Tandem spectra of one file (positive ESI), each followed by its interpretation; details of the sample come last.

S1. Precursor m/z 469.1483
81.0704(3%) C6H9+
83.0860(3%) C6H11+
87.0445(5%) C4H7O2+
93.0704(3%) C7H9+
95.0860(3%) C7H11+
97.1016(6%) C7H13+
99.0445(3%) C5H7O2+
107.0871(5%)
109.0651(2%) C7H9O+
119.0872(2%)
125.0962(7%)
133.1028(4%)
161.0960(3%) C11H13O+
189.1148(4%)
227.1271(4%) C12H19O4+
233.0786(3%) C11H14NaO4+
435.2766(2%)
469.1466(100%) C23H26NaO9+ precursor
Assignment: Best ion formula, uncertain: C23H26NaO9+. (p = 0.67). Retention 4.3 min.

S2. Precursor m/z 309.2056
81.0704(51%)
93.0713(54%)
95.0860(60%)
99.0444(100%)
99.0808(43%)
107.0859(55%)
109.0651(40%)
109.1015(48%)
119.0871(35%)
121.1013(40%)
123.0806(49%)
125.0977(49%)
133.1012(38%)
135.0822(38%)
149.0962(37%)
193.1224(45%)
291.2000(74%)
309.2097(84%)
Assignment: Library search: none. No formula scored well. Low-mass fragments fit 109.1015 C8H13+, 109.0651 C7H9O+, 107.0859 C8H11+, 99.0808 C6H11O+, 99.0444 C5H7O2+, 95.0860 C7H11+, 81.0704 C6H9+. Retention 4.3 min.

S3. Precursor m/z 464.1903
89.0602(16%) C4H9O2+
99.0445(7%) C5H7O2+
105.0338(13%) C7H5O+
107.0857(8%) C8H11+
121.1015(7%)
125.0962(11%)
139.1116(8%) C9H15O+
149.0233(48%) C8H5O3+
149.0597(100%) C9H9O2+
150.0650(9%)
189.1146(7%)
193.0859(24%) C11H13O3+
203.1274(10%) C10H19O4+
227.1270(12%) C12H19O4+
241.1466(11%) C16H19NO+•
245.1418(7%)
411.2376(7%)
429.2486(22%)
Assignment: Likely formula C23H26O9 ([M+NH4]+, ion C23H30NO9+). (p = 0.78). Retention 4.3 min.

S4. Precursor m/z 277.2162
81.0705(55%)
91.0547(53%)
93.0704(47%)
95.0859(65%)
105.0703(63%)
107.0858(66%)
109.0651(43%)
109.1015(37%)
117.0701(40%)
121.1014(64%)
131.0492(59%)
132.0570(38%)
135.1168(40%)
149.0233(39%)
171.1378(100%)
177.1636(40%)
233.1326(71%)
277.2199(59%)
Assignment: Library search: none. No formula scored well. Low-mass fragments fit 135.1168 C10H15+, 117.0701 C9H9+, 109.1015 C8H13+, 109.0651 C7H9O+, 107.0858 C8H11+, 105.0703 C8H9+, 95.0859 C7H11+, 93.0704 C7H9+, 91.0547 C7H7+, 81.0705 C6H9+. Possible markers: 91.0547 (benzyl or tropylium). Retention 4.3 min.

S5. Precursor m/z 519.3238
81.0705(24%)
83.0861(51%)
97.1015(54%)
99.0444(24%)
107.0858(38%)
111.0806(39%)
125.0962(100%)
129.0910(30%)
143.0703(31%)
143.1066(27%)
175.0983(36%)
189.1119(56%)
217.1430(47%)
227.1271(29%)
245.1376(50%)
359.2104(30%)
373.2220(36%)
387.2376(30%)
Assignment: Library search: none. No formula scored well. Low-mass fragments fit 143.1066 C8H15O2+, 143.0703 C7H11O3+, 129.0910 C7H13O2+, 111.0806 C7H11O+, 107.0858 C8H11+, 99.0444 C5H7O2+, 97.1015 C7H13+, 83.0861 C6H11+, 81.0705 C6H9+. Retention 4.3 min.

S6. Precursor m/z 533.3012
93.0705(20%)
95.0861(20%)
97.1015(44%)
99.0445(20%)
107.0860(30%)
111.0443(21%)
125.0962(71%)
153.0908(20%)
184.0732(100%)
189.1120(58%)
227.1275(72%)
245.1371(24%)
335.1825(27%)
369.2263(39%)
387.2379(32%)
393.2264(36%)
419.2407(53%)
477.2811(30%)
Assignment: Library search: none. No formula scored well. Low-mass fragments fit 111.0443 C6H7O2+, 107.0860 C8H11+, 99.0445 C5H7O2+, 97.1015 C7H13+, 95.0861 C7H11+, 93.0705 C7H9+. Retention 4.3 min.

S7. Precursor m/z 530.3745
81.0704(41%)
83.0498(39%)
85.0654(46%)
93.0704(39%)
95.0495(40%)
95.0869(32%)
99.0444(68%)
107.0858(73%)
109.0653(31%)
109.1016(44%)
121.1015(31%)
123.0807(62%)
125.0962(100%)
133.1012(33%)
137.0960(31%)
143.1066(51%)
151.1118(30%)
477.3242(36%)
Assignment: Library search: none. No formula scored well. Low-mass fragments fit 151.1118 C10H15O+, 137.0960 C9H13O+, 109.1016 C8H13+, 109.0653 C7H9O+, 107.0858 C8H11+, 99.0444 C5H7O2+, 95.0495 C6H7O+, 93.0704 C7H9+, 85.0654 C5H9O+, 83.0498 C5H7O+, 81.0704 C6H9+. Retention 4.3 min.

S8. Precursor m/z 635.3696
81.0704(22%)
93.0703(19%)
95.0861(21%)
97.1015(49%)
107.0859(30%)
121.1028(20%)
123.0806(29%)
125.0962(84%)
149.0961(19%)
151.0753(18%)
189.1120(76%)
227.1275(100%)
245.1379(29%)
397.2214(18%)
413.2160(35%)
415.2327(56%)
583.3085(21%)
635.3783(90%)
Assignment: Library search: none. Tentative formulas, best first: C35H56O8P+ 0.43. Low-mass fragments fit 107.0859 C8H11+, 97.1015 C7H13+, 95.0861 C7H11+, 93.0703 C7H9+, 81.0704 C6H9+. Retention 4.4 min.

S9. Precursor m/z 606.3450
83.0861(23%) C6H11+
93.0703(20%) C7H9+
95.0870(23%)
97.0652(44%) C6H9O+
97.1016(61%) C7H13+
107.0859(28%) C8H11+
111.0820(23%)
125.0962(100%)
139.0753(68%) C8H11O2+
167.0703(33%) C9H11O3+
189.1120(87%) C9H17O4+
227.1273(98%) C12H19O4+
245.1421(38%) C15H19NO2+•
369.2284(22%) C20H33O6+
383.2138(20%)
387.2396(22%) C20H35O7+
415.2322(90%) C21H35O8+ (loss of C8H17NO4)
416.2360(21%)
Assignment: Best ion formula, uncertain: C29H52NO12+. (p = 0.81). Retention 4.4 min.

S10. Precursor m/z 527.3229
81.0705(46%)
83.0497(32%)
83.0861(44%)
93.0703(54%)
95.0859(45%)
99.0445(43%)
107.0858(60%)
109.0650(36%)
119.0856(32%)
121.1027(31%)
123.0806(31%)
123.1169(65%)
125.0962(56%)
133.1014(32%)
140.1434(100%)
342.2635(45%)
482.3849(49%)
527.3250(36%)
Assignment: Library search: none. Tentative formulas, best first: C29H43N4O5+ 0.08. Low-mass fragments fit 140.1434 C9H18N+, 123.1169 C9H15+, 119.0856 C9H11+, 109.0650 C7H9O+, 107.0858 C8H11+, 99.0445 C5H7O2+, 95.0859 C7H11+, 93.0703 C7H9+, 83.0861 C6H11+, 83.0497 C5H7O+, 81.0705 C6H9+. Retention 4.4 min.

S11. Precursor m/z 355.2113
81.0704(7%) C6H9+
93.0703(9%) C7H9+
95.0859(9%) C7H11+
97.1016(8%) C7H13+
99.0445(4%)
107.0858(78%) C8H11+
108.0891(8%)
109.1013(6%) C8H13+
111.0809(5%) C7H11O+
121.1013(14%)
123.0807(5%)
125.0962(13%)
135.0804(4%)
149.0960(16%)
167.1066(100%) C10H15O2+ (loss of C9H16O4)
168.1101(14%)
189.1121(15%) C9H17O4+ (loss of C10H14O2)
355.2127(4%) C19H31O6+ precursor
Assignment: Likely formula C19H30O6 ([M+H]+, ion C19H31O6+). (p = 0.87). Retention 4.4 min.

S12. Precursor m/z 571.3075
81.0704(24%) C6H9+
83.0860(22%) C6H11+
93.0703(24%) C7H9+
95.0860(25%) C7H11+
97.0653(78%) C6H9O+
97.1017(54%) C7H13+
99.0444(23%) C5H7O2+
107.0859(35%) C8H11+
109.0650(23%) C7H9O+
111.0808(30%) C7H11O+
123.0807(24%)
125.0962(100%)
139.0754(54%) C8H11O2+
143.1067(33%) C8H15O2+
153.0910(23%) C9H13O2+
189.1120(50%) C9H17O4+
227.1274(53%) C12H19O4+
415.2322(64%) C21H35O8+ (loss of C8H12O3)
Assignment: Best ion formula, uncertain: C29H47O11+. A better scan would help confirm this. (p = 0.72). Retention 4.4 min.

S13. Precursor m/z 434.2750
81.0704(7%) C6H9+
83.0861(9%) C6H11+
97.1016(21%) C7H13+
107.0859(9%) C8H11+
109.1015(38%) C8H13+
125.0962(42%)
135.0806(6%)
171.1015(9%) C9H15O3+
173.1174(14%) C9H17O3+
189.1120(40%) C9H17O4+
227.1276(100%) C12H19O4+
228.1310(15%)
229.1434(34%) C12H21O4+
230.1459(6%)
245.1380(33%) C12H21O5+ (loss of C9H19NO3)
246.1418(7%)
399.2374(80%) C21H35O7+ (loss of H2O + NH3)
400.2410(27%)
Assignment: Likely formula C21H36O8 ([M+NH4]+, ion C21H40NO8+). (p = 0.99). Retention 4.4 min.

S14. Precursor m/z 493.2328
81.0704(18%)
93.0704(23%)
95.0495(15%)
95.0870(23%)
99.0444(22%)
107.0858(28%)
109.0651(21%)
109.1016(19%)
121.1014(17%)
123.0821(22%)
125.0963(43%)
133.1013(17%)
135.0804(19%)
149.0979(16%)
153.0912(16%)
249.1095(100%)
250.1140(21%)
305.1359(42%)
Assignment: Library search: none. No formula scored well. Low-mass fragments fit 109.1016 C8H13+, 109.0651 C7H9O+, 107.0858 C8H11+, 99.0444 C5H7O2+, 95.0495 C6H7O+, 93.0704 C7H9+, 81.0704 C6H9+. Retention 4.4 min.

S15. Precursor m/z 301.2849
240.2319(100%) C15H30NO+ (loss of C2H7NO)
241.2352(21%)
301.2847(11%) C17H37N2O2+ precursor
Assignment: [M+H]+ of C17H36N2O2; probably lauramidopropyl dimethylamine oxide, CCCCCCCCCCCC(=O)NCCC[N+](C)(C)[O-] or a near isomer. Likely class: Fatty Acyls. (p = 0.76). Retention 4.4 min.
Candidates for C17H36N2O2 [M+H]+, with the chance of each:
lauramidopropyl dimethylamine oxide, CCCCCCCCCCCC(=O)NCCC[N+](C)(C)[O-], p=0.76
other, p=0.24

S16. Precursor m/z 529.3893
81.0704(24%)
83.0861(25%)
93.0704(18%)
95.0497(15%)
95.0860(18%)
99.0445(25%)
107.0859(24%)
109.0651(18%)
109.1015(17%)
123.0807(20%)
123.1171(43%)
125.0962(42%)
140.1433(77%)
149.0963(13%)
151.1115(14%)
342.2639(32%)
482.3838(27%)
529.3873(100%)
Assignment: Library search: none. No formula scored well. Low-mass fragments fit 140.1433 C9H18N+, 123.1171 C9H15+, 109.1015 C8H13+, 109.0651 C7H9O+, 107.0859 C8H11+, 99.0445 C5H7O2+, 95.0860 C7H11+, 95.0497 C6H7O+, 93.0704 C7H9+, 83.0861 C6H11+, 81.0704 C6H9+. Retention 4.4 min.

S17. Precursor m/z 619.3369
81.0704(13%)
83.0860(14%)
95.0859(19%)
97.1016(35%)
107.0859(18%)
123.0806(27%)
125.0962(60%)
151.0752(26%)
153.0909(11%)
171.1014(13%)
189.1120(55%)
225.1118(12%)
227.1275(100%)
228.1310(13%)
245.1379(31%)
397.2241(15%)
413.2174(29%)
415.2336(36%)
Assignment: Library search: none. No formula scored well. Low-mass fragments fit 107.0859 C8H11+, 97.1016 C7H13+, 95.0859 C7H11+, 83.0860 C6H11+, 81.0704 C6H9+. Retention 4.4 min.

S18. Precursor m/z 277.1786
81.0705(21%) C6H9+ (loss of C11H16O3)
91.0547(22%) C7H7+ (loss of C10H18O3)
93.0703(13%) C7H9+ (loss of C10H16O3)
95.0859(21%) C7H11+ (loss of C10H14O3)
105.0702(23%) C8H9+ (loss of C9H16O3)
107.0858(18%) C8H11+ (loss of C9H14O3)
109.0651(13%) C7H9O+ (loss of C10H16O2)
109.1015(15%) C8H13+ (loss of C9H12O3)
117.0700(12%) C9H9+ (loss of C8H16O3)
119.0857(12%) C9H11+ (loss of C8H14O3)
121.1013(15%)
125.0963(18%)
133.1013(14%)
135.1168(13%) C10H15+ (loss of C7H10O3)
149.0231(16%) C8H5O3+ (loss of C9H20)
149.1322(12%) C11H17+ (loss of C6H8O3)
233.1329(23%)
277.1797(100%) C17H25O3+ precursor
Assignment: Best ion formula, uncertain: C17H25O3+. A better scan would help confirm this. (p = 0.81). Retention 4.4 min.

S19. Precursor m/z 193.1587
81.0705(7%) C6H9+ (loss of C7H12O)
91.0547(4%)
93.0704(53%) C7H9+ (loss of C6H12O)
94.0736(4%)
95.0860(5%) C7H11+ (loss of C6H10O)
105.0702(7%) C8H9+ (loss of C5H12O)
107.0858(14%) C8H11+ (loss of C5H10O)
119.0857(12%) C9H11+ (loss of C4H10O)
133.1012(9%)
135.0441(7%)
135.0809(4%)
135.1169(100%) C10H15+ (loss of C3H6O)
136.1202(14%)
147.1168(6%) C11H15+ (loss of C2H6O)
161.0596(4%)
175.1480(26%) C13H19+ (loss of H2O)
176.1513(4%)
193.1586(6%) C13H21O+ precursor
Assignment: Likely formula C13H20O ([M+H]+, ion C13H21O+). (p = 0.79). Retention 4.4 min.
Candidates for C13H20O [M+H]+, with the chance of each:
Ionone, CC(=O)C=CC1C(C)=CCCC1(C)C, p=0.10
1-(3-methyl-6-prop-1-en-2-ylcyclohex-2-en-1-yl)propan-2-one, C=C(C)C1CCC(C)=CC1CC(C)=O, p=0.05
pseudoionone, CC(=O)C=CC=C(C)CCC=C(C)C, p=0.04
other, p=0.81

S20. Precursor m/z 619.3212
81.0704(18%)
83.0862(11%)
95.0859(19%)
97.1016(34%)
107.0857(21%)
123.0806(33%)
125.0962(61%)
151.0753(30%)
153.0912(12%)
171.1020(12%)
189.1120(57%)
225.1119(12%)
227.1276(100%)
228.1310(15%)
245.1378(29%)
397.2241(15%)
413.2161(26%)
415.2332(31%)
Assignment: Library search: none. Tentative formulas, best first: C32H47N2O10+ 0.09. Low-mass fragments fit 171.1020 C9H15O3+, 107.0857 C8H11+, 97.1016 C7H13+, 95.0859 C7H11+, 83.0862 C6H11+, 81.0704 C6H9+. Retention 4.4 min.

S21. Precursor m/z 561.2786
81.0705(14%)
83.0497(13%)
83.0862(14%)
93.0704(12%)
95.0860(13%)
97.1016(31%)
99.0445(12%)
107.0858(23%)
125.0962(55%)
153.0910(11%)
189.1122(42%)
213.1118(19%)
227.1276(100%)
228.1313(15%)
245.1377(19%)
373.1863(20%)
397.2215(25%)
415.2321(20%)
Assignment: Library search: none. No formula scored well. Low-mass fragments fit 107.0858 C8H11+, 99.0445 C5H7O2+, 97.1016 C7H13+, 95.0860 C7H11+, 93.0704 C7H9+, 83.0862 C6H11+, 83.0497 C5H7O+, 81.0705 C6H9+. Retention 4.4 min.

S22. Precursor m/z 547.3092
83.0861(77%) C6H11+
97.1016(62%) C7H13+
111.0807(48%) C7H11O+
125.0962(100%)
129.0911(31%) C7H13O2+
143.0702(34%) C7H11O3+
157.0859(25%) C8H13O3+
175.0965(73%) C8H15O4+
189.1120(84%) C9H17O4+
213.1119(70%) C11H17O4+
227.1275(92%) C12H19O4+
245.1380(43%) C12H21O5+
341.1956(28%) C18H29O6+
355.2112(34%) C19H31O6+ (loss of C8H16O5)
359.2061(25%) C18H31O7+ (loss of C9H16O4)
373.2224(31%) C19H33O7+ (loss of C8H14O4)
387.2062(24%)
511.2897(29%) C27H43O9+ (loss of 2 H2O)
Assignment: Best ion formula, uncertain: C27H47O11+. Retention 4.5 min.

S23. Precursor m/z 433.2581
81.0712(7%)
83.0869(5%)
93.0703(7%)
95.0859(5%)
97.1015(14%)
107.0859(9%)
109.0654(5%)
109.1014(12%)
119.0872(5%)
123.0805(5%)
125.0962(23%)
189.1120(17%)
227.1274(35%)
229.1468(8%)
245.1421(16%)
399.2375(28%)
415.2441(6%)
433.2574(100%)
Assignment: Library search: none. No formula scored well. Low-mass fragments fit 109.1014 C8H13+, 109.0654 C7H9O+, 107.0859 C8H11+, 97.1015 C7H13+, 95.0859 C7H11+, 93.0703 C7H9+. Retention 4.5 min.

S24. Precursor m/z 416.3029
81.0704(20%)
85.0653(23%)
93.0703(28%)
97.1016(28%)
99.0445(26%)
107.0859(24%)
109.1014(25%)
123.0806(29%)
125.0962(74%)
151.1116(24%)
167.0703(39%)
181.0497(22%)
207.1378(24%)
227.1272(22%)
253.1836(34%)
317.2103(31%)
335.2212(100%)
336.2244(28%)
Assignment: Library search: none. No formula scored well. Low-mass fragments fit 109.1014 C8H13+, 107.0859 C8H11+, 99.0445 C5H7O2+, 97.1016 C7H13+, 93.0703 C7H9+, 85.0653 C5H9O+, 81.0704 C6H9+. Retention 4.5 min.

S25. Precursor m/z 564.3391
83.0861(41%) C6H11+
97.1016(44%) C7H13+
111.0807(29%) C7H11O+
125.0961(87%)
143.0702(37%) C7H11O3+
175.0965(42%) C8H15O4+
189.1119(81%) C9H17O4+
213.1119(51%) C11H17O4+
227.1275(100%) C12H19O4+
245.1379(53%) C12H21O5+
341.1960(33%) C18H29O6+
355.2113(26%) C19H31O6+
359.2061(34%) C18H31O7+
369.2274(33%) C20H33O6+ (loss of C7H17NO5)
373.2216(29%) C19H33O7+ (loss of C8H17NO4)
387.2443(27%)
511.2886(36%) C27H43O9+ (loss of 2 H2O + NH3)
529.3003(39%) C27H45O10+ (loss of H2O + NH3)
Assignment: Best ion formula, uncertain: C27H50NO11+. Retention 4.5 min.

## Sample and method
Listed for the study as a whole: Homo sapiens, environmental samples
Instrument: Orbitrap (Q-Exactive)
Preparation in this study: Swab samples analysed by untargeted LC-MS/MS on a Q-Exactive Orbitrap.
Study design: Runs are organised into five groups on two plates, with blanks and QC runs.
Sample: material: swab
